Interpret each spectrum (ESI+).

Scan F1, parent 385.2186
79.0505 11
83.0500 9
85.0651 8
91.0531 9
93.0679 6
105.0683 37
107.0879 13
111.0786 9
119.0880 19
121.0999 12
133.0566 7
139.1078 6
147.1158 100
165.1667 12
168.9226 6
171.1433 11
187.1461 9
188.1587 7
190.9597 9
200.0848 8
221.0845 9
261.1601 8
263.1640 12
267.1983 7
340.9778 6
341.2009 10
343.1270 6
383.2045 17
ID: By mass alone: 147.1158 C11H15+. Retention time: 291 s.

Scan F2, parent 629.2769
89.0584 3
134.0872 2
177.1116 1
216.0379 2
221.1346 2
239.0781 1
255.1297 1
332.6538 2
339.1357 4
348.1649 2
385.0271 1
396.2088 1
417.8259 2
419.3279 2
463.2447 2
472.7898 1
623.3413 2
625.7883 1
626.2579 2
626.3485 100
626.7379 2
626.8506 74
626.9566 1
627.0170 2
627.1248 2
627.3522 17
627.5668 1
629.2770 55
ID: Tentative composition C28H46NaO14+. This ion alone may not settle the call. Some main peaks are unassigned, so the spectrum may be mixed. Retention time: 215 s.

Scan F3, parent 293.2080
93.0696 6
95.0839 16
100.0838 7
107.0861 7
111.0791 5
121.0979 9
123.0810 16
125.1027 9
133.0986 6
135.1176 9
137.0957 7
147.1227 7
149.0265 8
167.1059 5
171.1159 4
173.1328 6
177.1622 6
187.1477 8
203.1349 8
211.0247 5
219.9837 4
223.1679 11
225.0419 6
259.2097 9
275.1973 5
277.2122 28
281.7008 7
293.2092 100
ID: Losses from the precursor: H2O to 275.1973. By mass alone: 93.0696 C7H9+. Retention time: 357 s.

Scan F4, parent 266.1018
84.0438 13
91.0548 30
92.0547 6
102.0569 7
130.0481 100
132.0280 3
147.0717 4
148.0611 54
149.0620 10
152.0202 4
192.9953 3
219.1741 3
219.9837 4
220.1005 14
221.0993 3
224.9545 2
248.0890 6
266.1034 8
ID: Tentative composition C13H16NO5+. The call may need more than this one scan. Some main peaks are unassigned, so the spectrum may be mixed. Retention time: 149 s.

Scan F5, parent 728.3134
89.0581 8
104.0670 8
105.0654 8
133.1051 9
150.1322 9
171.1100 8
193.0504 34 [C13H7NO+•]
199.1279 12
212.1334 10
212.8991 12
281.1059 11
297.1645 8
341.0705 11 [C11H17O12+]
342.0758 10 [C21H12NO4+]
359.0708 17
360.0641 8
366.7291 8
371.1207 8
385.0903 100 [C20H17O8+]
386.0904 11 [C12H20NO13+]
429.1097 14 [C14H23NO14+•]
436.1352 10
467.1900 9 [C23H31O10+]
535.2784 10
679.3404 11
711.2872 29
726.4014 8
728.3203 35
ID: Tentative composition C34H50NO16+. This ion alone may not settle the call. Retention time: 265 s.

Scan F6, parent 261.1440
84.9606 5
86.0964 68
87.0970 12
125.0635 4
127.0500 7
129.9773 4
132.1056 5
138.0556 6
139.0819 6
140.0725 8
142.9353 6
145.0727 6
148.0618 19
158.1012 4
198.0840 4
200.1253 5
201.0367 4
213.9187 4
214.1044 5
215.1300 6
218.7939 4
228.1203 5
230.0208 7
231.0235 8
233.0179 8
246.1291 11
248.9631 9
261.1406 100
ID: By mass alone: 127.0500 C5H7N2O2+, 86.0964 C5H12N+. Retention time: 31 s.

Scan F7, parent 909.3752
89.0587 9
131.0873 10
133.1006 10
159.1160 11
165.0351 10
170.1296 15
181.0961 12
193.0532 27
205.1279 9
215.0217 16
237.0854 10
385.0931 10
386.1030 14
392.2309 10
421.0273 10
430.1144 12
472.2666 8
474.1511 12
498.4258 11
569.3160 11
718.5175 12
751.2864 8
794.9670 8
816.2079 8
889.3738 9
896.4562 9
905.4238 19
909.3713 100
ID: By mass alone: 159.1160 C12H15+, 133.1006 C10H13+, 89.0587 C4H9O2+. Retention time: 270 s.

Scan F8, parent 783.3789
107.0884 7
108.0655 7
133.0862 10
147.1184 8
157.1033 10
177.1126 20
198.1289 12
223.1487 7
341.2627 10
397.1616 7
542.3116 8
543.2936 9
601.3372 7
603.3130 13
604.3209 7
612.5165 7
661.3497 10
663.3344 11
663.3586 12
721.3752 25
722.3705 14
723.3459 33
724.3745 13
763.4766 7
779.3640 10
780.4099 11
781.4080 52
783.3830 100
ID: Losses from the precursor: C6H12O6 to 603.3130. By mass alone: 108.0655 C3H10NO3+. Retention time: 359 s.

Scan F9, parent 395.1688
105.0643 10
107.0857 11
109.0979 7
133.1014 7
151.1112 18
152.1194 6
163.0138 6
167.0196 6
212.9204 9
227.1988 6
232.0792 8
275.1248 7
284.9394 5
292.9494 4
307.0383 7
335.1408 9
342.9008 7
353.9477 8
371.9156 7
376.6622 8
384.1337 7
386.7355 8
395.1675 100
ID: By mass alone: 151.1112 C10H15O+, 107.0857 C8H11+. Retention time: 287 s.

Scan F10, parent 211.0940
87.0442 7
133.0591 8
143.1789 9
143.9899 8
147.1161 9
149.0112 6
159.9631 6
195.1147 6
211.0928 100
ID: Tentative composition C9H16NaO4+. This ion alone may not settle the call. Retention time: 174 s.

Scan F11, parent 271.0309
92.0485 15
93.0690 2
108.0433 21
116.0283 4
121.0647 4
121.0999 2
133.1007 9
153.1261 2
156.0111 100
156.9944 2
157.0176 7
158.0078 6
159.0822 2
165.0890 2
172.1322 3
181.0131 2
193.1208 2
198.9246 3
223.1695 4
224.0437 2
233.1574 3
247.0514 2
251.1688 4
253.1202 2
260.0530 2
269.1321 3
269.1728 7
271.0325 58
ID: By mass alone: 92.0485 C6H6N+. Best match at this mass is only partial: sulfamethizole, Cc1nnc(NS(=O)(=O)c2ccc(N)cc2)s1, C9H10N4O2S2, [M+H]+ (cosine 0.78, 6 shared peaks). Retention time: 146 s.

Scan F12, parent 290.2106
121.0999 7 [C9H13+]
122.0562 7
137.9629 4
152.9988 8
178.0853 100 [C10H12NO2+]
219.1388 6
223.0339 6
234.1532 14
235.1524 7
283.0805 5
290.2086 21 [precursor]
ID: Tentative composition C18H28NO2+. This ion alone may not settle the call. Retention time: 327 s.

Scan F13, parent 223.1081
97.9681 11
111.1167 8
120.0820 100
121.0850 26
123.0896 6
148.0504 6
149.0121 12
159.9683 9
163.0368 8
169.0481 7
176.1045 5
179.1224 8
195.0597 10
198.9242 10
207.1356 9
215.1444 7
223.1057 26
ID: Tentative composition C11H15N2O3+. A better scan would help confirm this. Retention time: 60 s.

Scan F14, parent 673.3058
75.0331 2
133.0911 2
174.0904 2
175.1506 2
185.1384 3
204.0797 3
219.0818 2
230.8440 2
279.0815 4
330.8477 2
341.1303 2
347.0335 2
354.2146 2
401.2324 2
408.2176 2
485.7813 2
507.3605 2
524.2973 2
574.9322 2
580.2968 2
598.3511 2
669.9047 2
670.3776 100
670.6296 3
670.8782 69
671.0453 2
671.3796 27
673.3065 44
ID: Tentative composition C30H50NaO15+. This ion alone may not settle the call. Some main peaks are unassigned, so the spectrum may be mixed. Retention time: 219 s.

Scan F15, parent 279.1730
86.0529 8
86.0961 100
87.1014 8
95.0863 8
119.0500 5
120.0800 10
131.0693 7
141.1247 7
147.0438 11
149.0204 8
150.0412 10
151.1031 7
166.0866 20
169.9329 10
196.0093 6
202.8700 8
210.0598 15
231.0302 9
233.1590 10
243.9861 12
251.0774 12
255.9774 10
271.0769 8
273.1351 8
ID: By mass alone: 86.0961 C5H12N+. Retention time: 160 s.

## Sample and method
Source: Homo sapiens
Acquired on: maXis
Preparation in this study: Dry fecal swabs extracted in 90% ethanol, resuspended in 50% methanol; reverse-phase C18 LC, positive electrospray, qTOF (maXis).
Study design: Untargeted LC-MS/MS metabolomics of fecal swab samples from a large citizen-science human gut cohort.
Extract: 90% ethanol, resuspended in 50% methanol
Clinical group: unhealthy (not otherwise specified)
Material: feces
Title: AmericanGut3K dataset
